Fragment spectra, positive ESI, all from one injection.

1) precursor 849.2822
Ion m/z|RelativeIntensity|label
175.039|13|C10H7O3+
181.050|72|C9H9O4+
199.060|8|C9H11O5+
207.065|100|C11H11O4+
325.091|7|C15H17O8+
343.103|6|C15H19O9+
351.107|3|
369.119|5|C17H21O9+
What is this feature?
Tentative composition C40H49O20+. Eluted at 4.7 min.

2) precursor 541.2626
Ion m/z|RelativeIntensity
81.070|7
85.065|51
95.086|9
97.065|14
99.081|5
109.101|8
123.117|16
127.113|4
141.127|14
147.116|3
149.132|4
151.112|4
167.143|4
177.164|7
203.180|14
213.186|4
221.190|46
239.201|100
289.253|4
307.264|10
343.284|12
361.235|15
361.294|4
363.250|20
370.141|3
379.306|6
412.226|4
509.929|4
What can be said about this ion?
Low-mass fragments fit 141.127 C9H17O+, 123.117 C9H15+, 109.101 C8H13+, 97.065 C6H9O+, 95.086 C7H11+, 81.070 C6H9+. Eluted at 4.7 min.

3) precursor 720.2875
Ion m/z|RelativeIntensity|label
121.065|14|C8H9O+
137.060|4|
145.029|3|
149.060|6|C9H9O2+
167.070|3|
175.039|3|
177.055|100|C10H9O3+
179.070|16|C10H11O3+
180.079|6|
181.086|9|C10H13O3+
191.070|9|C11H11O3+
192.079|6|
201.055|70|C12H9O3+
209.081|53|C11H13O4+
231.066|13|C13H11O4+
321.096|6|C16H17O7+
339.109|8|C16H19O8+
355.118|32|C20H19O6+
367.117|14|C21H19O6+
385.128|15|C21H21O7+
Which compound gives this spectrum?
C35H46NO15+; most likely C35H42O15 as [M+NH4]+. No structure assigned. Eluted at 4.7 min.

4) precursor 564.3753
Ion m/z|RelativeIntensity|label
71.050|19|C4H7O+
81.071|11|C6H9+
93.070|100|C7H9+
95.086|16|C7H11+
107.086|15|C8H11+
119.086|13|C9H11+
121.102|30|C9H13+
127.112|33|C8H15O+
133.102|9|C10H13+
135.117|20|C10H15+
143.106|27|C8H15O2+
145.102|17|C11H13+
147.117|20|C11H15+
153.128|27|C10H17O+
157.101|10|C12H13+
159.117|14|C12H15+
161.133|10|C12H17+
163.112|12|C11H15O+
175.148|14|C13H19+
181.123|22|C11H17O2+
191.143|11|C13H19O+
199.148|42|C15H19+
205.159|10|C14H21O+
217.160|19|C15H21O+
233.190|39|C16H25O+
267.210|14|C20H27+
285.221|57|C20H29O+
303.231|95|C20H31O2+
Which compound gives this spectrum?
C28H54NO10+; most likely C28H50O10 as [M+NH4]+. No structure assigned. Eluted at 4.8 min.

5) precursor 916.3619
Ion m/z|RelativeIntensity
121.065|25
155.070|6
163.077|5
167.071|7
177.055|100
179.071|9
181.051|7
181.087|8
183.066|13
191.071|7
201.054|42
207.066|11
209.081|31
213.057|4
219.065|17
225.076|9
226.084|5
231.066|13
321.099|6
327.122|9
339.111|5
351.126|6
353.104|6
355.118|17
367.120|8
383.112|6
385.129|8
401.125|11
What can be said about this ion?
Low-mass fragments fit 167.071 C9H11O3+, 155.070 C8H11O3+, 121.065 C8H9O+. Eluted at 4.8 min.

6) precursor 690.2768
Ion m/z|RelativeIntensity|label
121.065|7|C8H9O+
137.060|4|
145.028|4|C9H5O2+
149.060|4|C9H9O2+
175.039|9|C10H7O3+
177.055|100|C10H9O3+
179.070|7|C10H11O3+
201.055|12|C12H9O3+
321.096|4|
325.107|12|C19H17O5+
337.107|10|C20H17O5+
339.108|3|
355.117|14|C20H19O6+
373.128|6|C20H21O7+
What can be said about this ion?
Tentative composition C34H44NO14+. Eluted at 4.8 min.

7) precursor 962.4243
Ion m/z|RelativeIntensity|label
71.050|38|C4H7O+
75.045|4|C3H7O2+
83.050|3|
85.029|100|C4H5O2+
111.044|6|C6H7O2+
127.039|6|C6H7O3+
129.055|98|C6H9O3+
145.050|7|C6H9O4+
147.065|50|C6H11O4+
164.092|18|C6H14NO4+
165.091|16|C10H13O2+
231.102|3|
255.086|5|C12H15O6+
273.097|4|C12H17O7+
309.117|8|
What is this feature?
C44H68NO22+; most likely C44H64O22 as [M+NH4]+. No structure assigned. Eluted at 4.8 min.

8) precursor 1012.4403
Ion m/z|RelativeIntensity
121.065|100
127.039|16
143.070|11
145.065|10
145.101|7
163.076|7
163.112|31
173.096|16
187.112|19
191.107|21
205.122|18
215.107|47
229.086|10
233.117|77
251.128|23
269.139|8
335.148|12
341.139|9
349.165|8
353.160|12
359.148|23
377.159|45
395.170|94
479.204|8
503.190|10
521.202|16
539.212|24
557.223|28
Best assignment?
Low-mass fragments fit 163.112 C11H15O+, 145.101 C11H13+, 143.070 C7H11O3+, 127.039 C6H7O3+, 121.065 C8H9O+. Eluted at 4.9 min.

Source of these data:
Organism listed for the study: Viridiplantae
Mass spectrometer: Orbitrap Fusion
Setting: botanical garden, adult live plants
Material: leaf
Data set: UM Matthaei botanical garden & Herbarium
